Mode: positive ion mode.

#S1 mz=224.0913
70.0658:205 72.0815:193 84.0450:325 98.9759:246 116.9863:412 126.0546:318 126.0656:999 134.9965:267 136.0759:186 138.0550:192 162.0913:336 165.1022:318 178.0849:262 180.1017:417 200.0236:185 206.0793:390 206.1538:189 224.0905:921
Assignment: Ion formula probably C11H14NO4+. RT = 132 s

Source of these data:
Instrument: Q Exactive
Medium: modified maltose-yeast extract-malt extract agar
Run type: medium control
Data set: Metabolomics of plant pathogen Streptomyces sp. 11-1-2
